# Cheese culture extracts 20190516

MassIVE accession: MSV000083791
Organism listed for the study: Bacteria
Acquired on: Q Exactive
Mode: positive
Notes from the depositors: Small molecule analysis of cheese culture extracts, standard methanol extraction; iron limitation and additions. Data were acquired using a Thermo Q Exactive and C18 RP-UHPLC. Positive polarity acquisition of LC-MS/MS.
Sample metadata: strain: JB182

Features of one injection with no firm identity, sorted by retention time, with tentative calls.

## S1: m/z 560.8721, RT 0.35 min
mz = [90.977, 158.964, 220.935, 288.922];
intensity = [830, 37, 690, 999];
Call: Reads as inorganic or metal-containing ion.

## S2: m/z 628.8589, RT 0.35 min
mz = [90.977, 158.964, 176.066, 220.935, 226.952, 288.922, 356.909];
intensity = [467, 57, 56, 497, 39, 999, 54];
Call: Reads as inorganic or metal-containing ion.

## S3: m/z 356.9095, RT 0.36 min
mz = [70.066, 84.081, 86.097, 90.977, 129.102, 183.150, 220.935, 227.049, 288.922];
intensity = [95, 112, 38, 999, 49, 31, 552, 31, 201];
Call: Small ions: 84.081 C5H10N+, 70.066 C4H8N+. Formula: undetermined. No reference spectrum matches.

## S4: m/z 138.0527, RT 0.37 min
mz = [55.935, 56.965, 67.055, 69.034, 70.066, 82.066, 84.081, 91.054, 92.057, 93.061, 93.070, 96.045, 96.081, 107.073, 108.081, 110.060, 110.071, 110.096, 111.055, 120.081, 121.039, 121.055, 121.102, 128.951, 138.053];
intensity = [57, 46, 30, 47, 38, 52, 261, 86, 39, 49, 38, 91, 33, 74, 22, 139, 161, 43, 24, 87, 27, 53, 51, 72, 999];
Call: Composition C5H9NNaO2+; not identified further. Another ion of the same compound would help confirm this.

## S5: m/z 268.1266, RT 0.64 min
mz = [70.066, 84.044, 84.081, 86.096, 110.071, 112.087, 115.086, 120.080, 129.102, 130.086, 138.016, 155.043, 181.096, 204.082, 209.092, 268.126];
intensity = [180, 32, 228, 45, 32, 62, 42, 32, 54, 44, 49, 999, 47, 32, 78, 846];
ion = ["C4H8N+", "", "C5H10N+", "C5H12N+", "", "C5H10N3+", "C5H11N2O+", "", "C6H13N2O+", "C6H12NO2+", "C4H5NNaO3+", "C4H8N2NaO3+", "", "", "C10H13N2O3+ (H6NNaO lost)", "C10H19N3NaO4+ precursor"]
Call: C10H19N3NaO4+; most likely C10H19N3O4 as [M+Na]+. No structure assigned. Likely class: Carboxylic acids and derivatives.

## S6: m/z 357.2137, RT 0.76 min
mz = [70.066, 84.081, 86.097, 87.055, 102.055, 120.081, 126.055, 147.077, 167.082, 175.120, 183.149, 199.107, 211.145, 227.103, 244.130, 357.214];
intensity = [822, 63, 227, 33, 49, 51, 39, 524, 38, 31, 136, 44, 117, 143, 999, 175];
ion = ["C4H8N+", "C5H10N+", "C5H12N+", "", "C4H8NO2+", "C8H10N+", "", "C5H11N2O3+", "", "", "C10H19N2O+", "C9H15N2O3+", "C11H19N2O2+", "C10H15N2O4+", "C10H18N3O4+", "C16H29N4O5+ precursor"]
Call: [M+H]+ of C16H28N4O5; a weak lead is Ile-Pro-Gln, CCC(C)C(N)C(=O)N1CCCC1C(=O)NC(CCC(N)=O)C(=O)O or something close to it.
Candidates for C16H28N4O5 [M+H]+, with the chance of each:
  Leu-Pro-Gln, CC(C)CC(N)C(=O)N1CCCC1C(=O)NC(CCC(N)=O)C(=O)O: 0.24
  Ile-Pro-Gln, CCC(C)C(N)C(=O)N1CCCC1C(=O)NC(CCC(N)=O)C(=O)O: 0.15
  not listed: 0.61

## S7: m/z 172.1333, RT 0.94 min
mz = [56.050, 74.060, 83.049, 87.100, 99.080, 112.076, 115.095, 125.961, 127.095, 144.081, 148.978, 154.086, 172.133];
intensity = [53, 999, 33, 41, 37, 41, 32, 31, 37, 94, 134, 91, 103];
ion = ["C3H6N+", "C3H8NO+ (C6H10O lost)", "", "", "", "C6H10NO+ (C3H8O lost)", "", "", "", "", "", "", "C9H18NO2+ precursor"]
Call: Likely CC1(C)CC(=O)CC(C)(C)N1O (C9H17NO2, [M+H]+).
Candidates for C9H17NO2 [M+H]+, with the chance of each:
  CC1(C)CC(=O)CC(C)(C)N1O: 0.75
  3,3,7,7-tetramethyloxazepan-5-one, CC1(C)CC(=O)CC(C)(C)ON1: 0.03
  1-(2-hydroxyethyl)-2,2-dimethylpiperidin-4-one, CC1(C)CC(=O)CCN1CCO: 0.03
  not listed: 0.19

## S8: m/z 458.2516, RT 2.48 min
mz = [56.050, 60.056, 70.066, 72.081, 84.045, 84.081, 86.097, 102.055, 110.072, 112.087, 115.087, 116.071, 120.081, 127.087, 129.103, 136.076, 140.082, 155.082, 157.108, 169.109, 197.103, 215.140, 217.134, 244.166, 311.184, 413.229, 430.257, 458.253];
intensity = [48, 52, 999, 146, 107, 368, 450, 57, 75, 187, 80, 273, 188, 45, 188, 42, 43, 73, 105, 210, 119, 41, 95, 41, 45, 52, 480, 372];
ion = ["C3H6N+", "", "C4H8N+", "C4H10N+", "C4H6NO+", "C5H10N+", "C5H12N+", "C4H8NO2+", "C5H8N3+", "C5H10N3+", "C5H11N2O+", "C5H10NO2+", "C8H10N+", "C6H11N2O+", "C6H13N2O+", "C8H10NO+", "C6H10N3O+", "C7H11N2O2+", "C6H13N4O+", "C7H13N4O+", "C8H13N4O2+", "C10H19N2O3+", "C13H17N2O+", "C11H22N3O3+", "C13H23N6O3+", "C21H29N6O3+ (CH3NO lost)", "C21H32N7O3+ (CO lost)", "C22H32N7O4+ precursor"]
Call: C22H32N7O4+; most likely C22H31N7O4 as [M+H]+. No structure assigned.
Candidates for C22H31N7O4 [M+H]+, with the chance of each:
  N=C(N)NCCCC1NC(=O)CNC(=O)C2CCCN2C(=O)C(Cc2ccccc2)NC1=O (in silico): 0.10
  N=C(N)NCCCC1NC(=O)C(Cc2ccccc2)NC(=O)C2CCCN2C(=O)CNC1=O (in silico): 0.03
  not listed: 0.87

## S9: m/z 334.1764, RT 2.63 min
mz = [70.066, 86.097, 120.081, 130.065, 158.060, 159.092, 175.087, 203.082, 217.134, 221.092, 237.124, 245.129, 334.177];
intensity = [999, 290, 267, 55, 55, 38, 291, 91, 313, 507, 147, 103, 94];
ion = ["C4H8N+", "C5H12N+", "C8H10N+", "C9H8N+", "C10H8NO+", "", "C10H11N2O+", "C11H11N2O2+", "C13H17N2O+", "C11H13N2O3+", "C12H17N2O3+ (C5H7NO lost)", "C14H17N2O2+ (C3H7NO2 lost)", "C17H24N3O4+ precursor"]
Call: [M+H]+ of C17H23N3O4; a weak lead is Pro-Phe-Ala, CC(NC(=O)C(Cc1ccccc1)NC(=O)C1CCCN1)C(=O)O or something close to it.
Candidates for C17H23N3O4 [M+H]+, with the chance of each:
  Pro-Phe-Ala, CC(NC(=O)C(Cc1ccccc1)NC(=O)C1CCCN1)C(=O)O: 0.66
  not listed: 0.34

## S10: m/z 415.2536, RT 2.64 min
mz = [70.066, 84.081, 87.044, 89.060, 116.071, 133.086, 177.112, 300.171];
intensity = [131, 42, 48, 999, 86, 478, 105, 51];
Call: Small ions: 133.086 C6H13O3+, 116.071 C5H10NO2+, 89.060 C4H9O2+, 70.066 C4H8N+. Possible markers: 133.086 (polyethylene glycol unit), 89.060 (polyethylene glycol unit). Formula: undetermined. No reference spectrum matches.

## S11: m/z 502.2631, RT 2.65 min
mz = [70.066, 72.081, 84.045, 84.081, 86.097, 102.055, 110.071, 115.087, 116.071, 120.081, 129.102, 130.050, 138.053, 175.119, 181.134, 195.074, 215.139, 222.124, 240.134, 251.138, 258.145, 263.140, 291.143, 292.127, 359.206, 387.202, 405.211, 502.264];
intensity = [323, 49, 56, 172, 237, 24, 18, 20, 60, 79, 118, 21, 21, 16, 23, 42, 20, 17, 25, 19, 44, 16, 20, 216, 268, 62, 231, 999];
ion = ["C4H8N+", "C4H10N+", "C4H6NO+", "C5H10N+", "C5H12N+", "C4H8NO2+", "C5H8N3+", "C5H11N2O+", "C5H10NO2+", "C8H10N+", "C6H13N2O+", "C5H8NO3+", "C5H9NNaO2+", "C6H15N4O2+", "C10H17N2O+", "C7H12N2NaO3+", "C10H19N2O3+", "C11H16N3O2+", "C11H18N3O3+", "", "C11H20N3O4+", "C14H19N2O3+", "C12H20N4NaO3+", "C12H19N3NaO4+", "C17H28N4NaO3+", "C18H28N4NaO4+", "C18H30N4NaO5+ (C5H7NO lost)", "C23H37N5NaO6+ precursor"]
Call: [M+Na]+ of C23H37N5O6; a weak lead is CCC(C)C(NC(=O)C1CCCN1C(=O)CNC(=O)C1CCCN1)C(=O)N1CCCC1C(=O)O or something close to it. Likely class: Polypeptides.
Candidates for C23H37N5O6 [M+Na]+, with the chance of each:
  CCC(C)C(NC(=O)C1CCCN1C(=O)CNC(=O)C1CCCN1)C(=O)N1CCCC1C(=O)O: 0.43
  CC(C)CC(NC(=O)C1CCCN1C(=O)CNC(=O)C1CCCN1)C(=O)N1CCCC1C(=O)O (in silico): 0.04
  not listed: 0.53

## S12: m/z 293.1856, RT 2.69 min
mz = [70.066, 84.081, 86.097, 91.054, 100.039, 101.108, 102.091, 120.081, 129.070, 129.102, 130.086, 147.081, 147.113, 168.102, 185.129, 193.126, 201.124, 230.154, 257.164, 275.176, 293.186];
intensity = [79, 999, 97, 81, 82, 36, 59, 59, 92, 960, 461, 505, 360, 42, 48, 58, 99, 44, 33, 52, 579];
ion = ["C4H8N+", "C5H10N+", "C5H12N+", "C7H7+", "C4H6NO2+", "", "C5H12NO+", "C8H10N+", "C10H9+", "C6H13N2O+", "C6H12NO2+", "C10H11O+", "C6H15N2O2+", "C9H14NO2+", "C9H17N2O2+", "", "C9H17N2O3+ (C7H8 lost)", "C15H20NO+ (CH5NO2 lost)", "", "C16H23N2O2+ (H2O lost)", "C16H25N2O3+ precursor"]
Call: [M+H]+ of C16H24N2O3; best candidate, uncertain: 6-amino-2-(4-phenylbutanoylamino)hexanoic acid, NCCCCC(NC(=O)CCCc1ccccc1)C(=O)O. Likely class: Carboxylic acids and derivatives.
Candidates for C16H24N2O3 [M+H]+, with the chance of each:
  6-amino-2-(4-phenylbutanoylamino)hexanoic acid, NCCCCC(NC(=O)CCCc1ccccc1)C(=O)O: 0.67
  not listed: 0.33

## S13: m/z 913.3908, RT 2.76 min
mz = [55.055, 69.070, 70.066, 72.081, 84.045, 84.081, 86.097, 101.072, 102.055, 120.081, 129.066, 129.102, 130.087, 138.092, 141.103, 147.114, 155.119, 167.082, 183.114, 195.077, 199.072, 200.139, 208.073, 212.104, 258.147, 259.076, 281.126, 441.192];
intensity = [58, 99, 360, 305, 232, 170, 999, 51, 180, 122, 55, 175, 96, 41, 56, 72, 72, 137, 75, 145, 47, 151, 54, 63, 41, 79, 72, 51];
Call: Small ions: 167.082 C8H11N2O2+, 141.103 C7H13N2O+, 130.087 C6H12NO2+, 129.102 C6H13N2O+, 129.066 C5H9N2O2+, 120.081 C8H10N+, 102.055 C4H8NO2+, 101.072 C4H9N2O+, 86.097 C5H12N+, 84.081 C5H10N+, 84.045 C4H6NO+, 72.081 C4H10N+, 70.066 C4H8N+, 69.070 C5H9+. Possible markers: 86.097 (leucine or isoleucine immonium), 84.081 (lysine or pipecolate immonium), 84.045 (glutamate or glutamine fragment). Formula: undetermined. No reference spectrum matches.

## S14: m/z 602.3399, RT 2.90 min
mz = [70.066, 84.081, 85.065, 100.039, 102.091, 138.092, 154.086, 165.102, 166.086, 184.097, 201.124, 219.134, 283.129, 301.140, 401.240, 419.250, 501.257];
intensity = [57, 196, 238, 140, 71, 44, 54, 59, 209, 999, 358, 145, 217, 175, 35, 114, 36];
ion = ["C4H8N+", "C5H10N+", "C5H9O+", "C4H6NO2+", "C5H12NO+", "C8H12NO+", "C8H12NO2+", "C9H13N2O+", "C9H12NO2+", "C9H14NO3+", "C9H17N2O3+", "C9H19N2O4+", "C13H19N2O5+", "C13H21N2O6+", "", "C18H35N4O7+", ""]
Call: [M+H]+ of C27H47N5O10; a weak lead is O=C1CCC(=O)N(O)CCCCCNC(=O)CCC(=O)N(O)CCCCCOC(=O)CCC(=O)N(O)CCCCCN1 or something close to it.
Candidates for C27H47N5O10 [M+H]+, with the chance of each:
  O=C1CCC(=O)N(O)CCCCCNC(=O)CCC(=O)N(O)CCCCCOC(=O)CCC(=O)N(O)CCCCCN1: 0.28
  not listed: 0.72

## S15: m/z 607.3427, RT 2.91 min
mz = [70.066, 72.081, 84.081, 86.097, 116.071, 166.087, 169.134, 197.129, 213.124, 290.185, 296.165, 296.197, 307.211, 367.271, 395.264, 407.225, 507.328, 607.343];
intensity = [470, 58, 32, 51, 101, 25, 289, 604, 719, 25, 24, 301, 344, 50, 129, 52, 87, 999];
ion = ["C4H8N+", "C4H10N+", "C5H10N+", "C5H12N+", "C5H10NO2+", "", "C9H17N2O+", "C10H17N2O2+", "C10H17N2O3+", "", "", "C15H26N3O3+", "C14H28N4NaO2+", "", "", "C15H31N6O7+", "", "C27H48N6NaO8+ precursor"]
Call: C27H48N6NaO8+; most likely C27H48N6O8 as [M+Na]+. No structure assigned. Likely class: Macrolactams. Another ion of the same compound would help confirm this.

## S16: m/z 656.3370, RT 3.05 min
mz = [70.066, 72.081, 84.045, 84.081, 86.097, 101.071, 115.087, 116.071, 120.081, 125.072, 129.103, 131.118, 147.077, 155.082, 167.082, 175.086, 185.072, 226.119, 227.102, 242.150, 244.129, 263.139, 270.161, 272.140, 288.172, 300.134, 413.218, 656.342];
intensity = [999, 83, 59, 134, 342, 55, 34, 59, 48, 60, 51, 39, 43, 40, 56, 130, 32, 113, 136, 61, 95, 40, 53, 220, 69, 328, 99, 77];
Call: Small ions: 129.103 C6H13N2O+, 116.071 C5H10NO2+, 101.071 C4H9N2O+, 86.097 C5H12N+, 84.081 C5H10N+, 72.081 C4H10N+, 70.066 C4H8N+. Possible markers: 86.097 (leucine or isoleucine immonium), 70.066 (proline immonium). Formula: undetermined. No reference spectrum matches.

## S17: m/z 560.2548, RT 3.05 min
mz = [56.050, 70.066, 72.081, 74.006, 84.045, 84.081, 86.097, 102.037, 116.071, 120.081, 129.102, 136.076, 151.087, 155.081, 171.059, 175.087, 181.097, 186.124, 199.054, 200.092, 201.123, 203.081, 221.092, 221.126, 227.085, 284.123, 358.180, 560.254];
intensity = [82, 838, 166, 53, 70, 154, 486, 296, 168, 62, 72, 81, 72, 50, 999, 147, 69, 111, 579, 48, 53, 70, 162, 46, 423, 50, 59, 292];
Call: Small ions: 151.087 C8H11N2O+, 136.076 C8H10NO+, 129.102 C6H13N2O+, 120.081 C8H10N+, 116.071 C5H10NO2+, 86.097 C5H12N+, 84.081 C5H10N+, 84.045 C4H6NO+, 72.081 C4H10N+, 70.066 C4H8N+, 56.050 C3H6N+. Possible markers: 86.097 (leucine or isoleucine immonium), 84.081 (lysine or pipecolate immonium), 70.066 (proline immonium). Formula: undetermined. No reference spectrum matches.

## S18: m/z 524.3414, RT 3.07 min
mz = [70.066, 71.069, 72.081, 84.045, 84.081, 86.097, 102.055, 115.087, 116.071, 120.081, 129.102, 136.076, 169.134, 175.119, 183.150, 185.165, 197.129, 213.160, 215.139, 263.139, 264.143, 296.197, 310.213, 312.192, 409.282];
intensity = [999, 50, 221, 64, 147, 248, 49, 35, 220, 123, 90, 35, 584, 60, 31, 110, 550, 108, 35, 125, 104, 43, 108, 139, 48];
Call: Small ions: 169.134 C9H17N2O+, 129.102 C6H13N2O+, 120.081 C8H10N+, 116.071 C5H10NO2+, 86.097 C5H12N+, 84.081 C5H10N+, 84.045 C4H6NO+, 72.081 C4H10N+, 70.066 C4H8N+. Possible markers: 86.097 (leucine or isoleucine immonium), 70.066 (proline immonium). Formula: undetermined. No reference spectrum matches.

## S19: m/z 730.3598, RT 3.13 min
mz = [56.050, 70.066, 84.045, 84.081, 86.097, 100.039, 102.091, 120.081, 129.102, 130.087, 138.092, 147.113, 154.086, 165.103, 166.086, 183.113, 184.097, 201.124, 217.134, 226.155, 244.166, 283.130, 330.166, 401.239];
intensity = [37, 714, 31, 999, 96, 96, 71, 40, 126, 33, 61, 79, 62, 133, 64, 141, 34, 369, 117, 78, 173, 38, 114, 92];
ion = ["", "C4H8N+", "", "C5H10N+", "C5H12N+", "C4H6NO2+", "C5H12NO+", "", "C6H13N2O+", "", "C8H12NO+", "C6H15N2O2+", "", "C9H13N2O+", "", "C9H15N2O2+", "", "C9H17N2O3+", "C13H17N2O+", "C11H20N3O2+", "C11H22N3O3+", "", "C14H24N3O6+", ""]
Call: C35H52N7O8S+; most likely C35H51N7O8S as [M+H]+. No structure assigned. Likely class: Carboxylic acids and derivatives. A better scan would help confirm this.
